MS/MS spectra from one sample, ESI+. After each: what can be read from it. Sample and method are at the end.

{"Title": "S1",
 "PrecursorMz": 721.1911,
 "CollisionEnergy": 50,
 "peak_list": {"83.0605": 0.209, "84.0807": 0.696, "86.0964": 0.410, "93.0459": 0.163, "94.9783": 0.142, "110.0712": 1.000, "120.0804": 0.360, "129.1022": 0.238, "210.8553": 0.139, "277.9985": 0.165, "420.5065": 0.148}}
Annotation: Fragments with one fitting formula: 129.1022 C6H13N2O+, 120.0804 C8H10N+, 110.0712 C5H8N3+, 86.0964 C5H12N+, 84.0807 C5H10N+, 83.0605 C4H7N2+. No formula scored well. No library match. The spectrum may be mixed. Elutes at 849 s.

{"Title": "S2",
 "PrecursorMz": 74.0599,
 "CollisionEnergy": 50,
 "peak_list": {"46.0650": [1.000, "C2H8N+ (loss of CO)"], "56.0494": [0.042, "C3H6N+ (loss of H2O)"], "74.0603": [0.086, "precursor"]}}
Annotation: Tentatively Dimethylformamide, CN(C)C=O (C3H7NO, [M+H]+). Estimated probability 0.53. The spectrum may be mixed. Elutes at 847 s.
Chance of each structure for C3H7NO [M+H]+: Dimethylformamide, CN(C)C=O, p=0.53 | N-Methylacetamide, CNC(C)=O, p=0.13 | Aminoacetone, CC(=O)CN, p=0.04 | Propanamide, CCC(N)=O, p=0.03 | none of these, p=0.27

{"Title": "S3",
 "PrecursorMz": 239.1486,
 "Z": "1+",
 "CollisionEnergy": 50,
 "peak_list": {"89.0597": [1.000, "C4H9O2+"], "130.9733": 0.280, "137.9670": 0.293, "140.0145": 0.374}}
Annotation: C10H23O6+; most likely C10H22O6 as [M+H]+. No structure assigned. Estimated probability 0.71. Elutes at 849 s.
Chance of each structure for C10H22O6 [M+H]+: pentaethylene glycol, OCCOCCOCCOCCOCCO, p=0.48 | none of these, p=0.52

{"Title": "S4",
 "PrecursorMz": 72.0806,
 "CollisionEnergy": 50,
 "peak_list": {"44.0493": [0.086, "C2H6N+ (loss of C2H4)"], "54.0319": 0.074, "55.0542": [0.426, "C4H7+ (loss of NH3)"], "62.9992": 0.083, "63.0066": 0.091, "67.8064": 0.085, "72.0807": [1.000, "precursor"]}}
Annotation: C4H10N+; most likely C4H9N as [M+H]+. No structure assigned. Estimated probability 0.85. Elutes at 847 s.

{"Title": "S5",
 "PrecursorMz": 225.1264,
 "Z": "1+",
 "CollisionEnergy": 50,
 "peak_list": {"58.0652": [1.000, "C3H8N+"], "73.0473": 0.216, "168.0694": [0.892, "C5H14NO3S+ (loss of C3H7N)"], "179.1697": 0.204, "193.7746": 0.202, "221.8031": 0.212, "225.1270": [0.425, "precursor"]}}
Annotation: C8H21N2O3S+; most likely C8H20N2O3S as [M+H]+. No structure assigned. Estimated probability 0.70. Elutes at 850 s.

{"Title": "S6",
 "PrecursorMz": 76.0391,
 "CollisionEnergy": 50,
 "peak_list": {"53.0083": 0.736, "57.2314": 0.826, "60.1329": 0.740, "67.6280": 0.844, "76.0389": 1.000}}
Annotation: Tentative composition C2H6NO2+. A better scan would help confirm this. Much of the strong signal is not assigned to this ion. Elutes at 849 s.

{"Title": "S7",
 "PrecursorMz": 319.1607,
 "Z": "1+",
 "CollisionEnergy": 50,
 "peak_list": {"84.0808": [1.000, "C5H10N+"], "85.0397": [0.182, "C3H5N2O+"], "129.1020": [0.308, "C6H13N2O+"], "130.0870": [0.396, "C6H12NO2+"], "147.1132": [0.158, "C6H15N2O2+"], "204.1340": [0.351, "C8H18N3O3+"]}}
Annotation: [M+H]+ of C12H22N4O6; a weak lead is aspartylglycyllysine, NCCCCC(NC(=O)CNC(=O)C(N)CC(=O)O)C(=O)O or something close to it. Estimated probability 0.64. Elutes at 850 s.
Chance of each structure for C12H22N4O6 [M+H]+: aspartylglycyllysine, NCCCCC(NC(=O)CNC(=O)C(N)CC(=O)O)C(=O)O, p=0.64 | none of these, p=0.36

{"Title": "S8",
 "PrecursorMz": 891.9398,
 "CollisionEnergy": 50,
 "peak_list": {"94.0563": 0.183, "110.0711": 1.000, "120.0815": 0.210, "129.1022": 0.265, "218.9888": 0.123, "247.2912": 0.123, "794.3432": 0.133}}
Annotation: Fragments with one fitting formula: 129.1022 C6H13N2O+, 110.0711 C5H8N3+. No formula scored well. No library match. The spectrum may be mixed. Elutes at 848 s.

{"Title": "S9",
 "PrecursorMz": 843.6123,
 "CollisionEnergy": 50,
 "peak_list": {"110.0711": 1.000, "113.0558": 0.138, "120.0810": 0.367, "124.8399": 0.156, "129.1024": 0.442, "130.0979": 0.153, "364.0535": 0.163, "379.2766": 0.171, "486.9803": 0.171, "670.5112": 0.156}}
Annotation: Fragments with one fitting formula: 130.0979 C5H12N3O+, 129.1024 C6H13N2O+, 120.0810 C8H10N+, 110.0711 C5H8N3+. No formula scored well. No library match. The spectrum may be mixed. Elutes at 848 s.

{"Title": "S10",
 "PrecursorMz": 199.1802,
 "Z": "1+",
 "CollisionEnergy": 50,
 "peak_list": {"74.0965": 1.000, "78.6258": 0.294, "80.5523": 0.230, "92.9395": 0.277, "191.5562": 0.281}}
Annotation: Composition C11H23N2O+; not identified further. A better scan would help confirm this. Much of the strong signal is not assigned to this ion. Elutes at 848 s.

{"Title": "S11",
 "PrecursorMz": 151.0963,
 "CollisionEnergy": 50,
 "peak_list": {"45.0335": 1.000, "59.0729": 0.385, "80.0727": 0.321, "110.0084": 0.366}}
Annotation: C6H15O4+; most likely C6H14O4 as [M+H]+. No structure assigned. Much of the strong signal is not assigned to this ion. Elutes at 849 s.

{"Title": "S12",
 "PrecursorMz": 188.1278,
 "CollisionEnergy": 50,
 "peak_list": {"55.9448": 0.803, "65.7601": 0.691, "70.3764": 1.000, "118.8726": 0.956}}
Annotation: Tentative composition C9H18NO3+. A better scan would help confirm this. Much of the strong signal is not assigned to this ion. Elutes at 849 s.

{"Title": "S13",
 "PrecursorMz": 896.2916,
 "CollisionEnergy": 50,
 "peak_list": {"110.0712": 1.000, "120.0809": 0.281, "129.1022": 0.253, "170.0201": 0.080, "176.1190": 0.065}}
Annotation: Fragments with one fitting formula: 129.1022 C6H13N2O+, 120.0809 C8H10N+, 110.0712 C5H8N3+. No formula scored well. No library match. The spectrum may be mixed. Elutes at 847 s.

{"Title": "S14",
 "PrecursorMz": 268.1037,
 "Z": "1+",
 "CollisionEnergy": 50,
 "peak_list": {"65.3377": 0.083, "69.1419": 0.087, "136.0617": [1.000, "C5H6N5+"], "228.4258": 0.118}}
Annotation: [M+H]+ of C10H13N5O4; a weak lead is Adenosine, Nc1ncnc2c1ncn2C1OC(CO)C(O)C1O or something close to it. A better scan would help confirm this. Estimated probability 0.53. Elutes at 850 s.
Chance of each structure for C10H13N5O4 [M+H]+: Adenosine, Nc1ncnc2c1ncn2C1OC(CO)C(O)C1O, p=0.27 | 2-(6-aminopurin-9-yl)oxane-3,4,5-triol, Nc1ncnc2c1ncn2C1OCC(O)C(O)C1O, p=0.07 | none of these, p=0.66

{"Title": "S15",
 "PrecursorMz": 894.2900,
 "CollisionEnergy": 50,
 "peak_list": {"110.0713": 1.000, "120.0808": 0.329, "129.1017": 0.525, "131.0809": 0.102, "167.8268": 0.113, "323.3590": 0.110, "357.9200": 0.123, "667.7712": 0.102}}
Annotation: Fragments with one fitting formula: 129.1017 C6H13N2O+, 120.0808 C8H10N+, 110.0713 C5H8N3+. No formula scored well. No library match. Elutes at 850 s.

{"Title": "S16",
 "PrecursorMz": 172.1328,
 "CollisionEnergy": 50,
 "peak_list": {"42.8106": 0.343, "67.0543": [1.000, "C5H7+"], "109.1014": [0.896, "C8H13+ (loss of CH5NO2)"], "126.1009": 0.414}}
Annotation: Composition C9H18NO2+; not identified further. Class: Carboxylic acids and derivatives. Estimated probability 1.00. Elutes at 847 s.

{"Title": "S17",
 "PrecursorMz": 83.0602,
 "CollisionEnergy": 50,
 "peak_list": {"42.0338": [1.000, "C2H4N+ (loss of C2H3N)"], "52.9186": 0.032, "54.1927": 0.035, "83.0603": [0.249, "precursor"]}}
Annotation: Composition C4H7N2+; not identified further. A better scan would help confirm this. Estimated probability 0.98. Elutes at 848 s.

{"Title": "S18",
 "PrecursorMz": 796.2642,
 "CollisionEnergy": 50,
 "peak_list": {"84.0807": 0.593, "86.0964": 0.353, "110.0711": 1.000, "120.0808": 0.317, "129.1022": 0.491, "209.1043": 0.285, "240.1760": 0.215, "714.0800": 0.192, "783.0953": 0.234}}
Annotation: Fragments with one fitting formula: 129.1022 C6H13N2O+, 120.0808 C8H10N+, 110.0711 C5H8N3+, 86.0964 C5H12N+, 84.0807 C5H10N+. No formula scored well. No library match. The spectrum may be mixed. Elutes at 848 s.

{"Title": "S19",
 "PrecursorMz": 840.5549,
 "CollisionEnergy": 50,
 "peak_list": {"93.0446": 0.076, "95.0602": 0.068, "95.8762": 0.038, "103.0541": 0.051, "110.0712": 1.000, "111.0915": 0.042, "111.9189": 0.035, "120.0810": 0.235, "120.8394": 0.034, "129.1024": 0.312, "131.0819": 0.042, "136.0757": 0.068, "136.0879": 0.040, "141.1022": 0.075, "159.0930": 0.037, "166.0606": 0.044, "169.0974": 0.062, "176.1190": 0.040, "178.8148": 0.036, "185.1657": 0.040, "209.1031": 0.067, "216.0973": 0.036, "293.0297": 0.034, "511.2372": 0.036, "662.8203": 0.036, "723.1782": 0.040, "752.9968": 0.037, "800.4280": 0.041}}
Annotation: Fragments with one fitting formula: 169.0974 C8H13N2O2+, 141.1022 C7H13N2O+, 136.0757 C8H10NO+, 129.1024 C6H13N2O+, 120.0810 C8H10N+, 110.0712 C5H8N3+, 103.0541 C8H7+, 95.0602 C5H7N2+, 93.0446 C5H5N2+. No formula scored well. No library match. The spectrum may be mixed. Elutes at 848 s.

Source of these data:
Sample origin: Homo sapiens (uninfected)
Instrument: Thermo Orbitrap Exploris 240
Health: uninfected
Material: red blood cells
Time: 8 h
Dose: 41 µM
Sample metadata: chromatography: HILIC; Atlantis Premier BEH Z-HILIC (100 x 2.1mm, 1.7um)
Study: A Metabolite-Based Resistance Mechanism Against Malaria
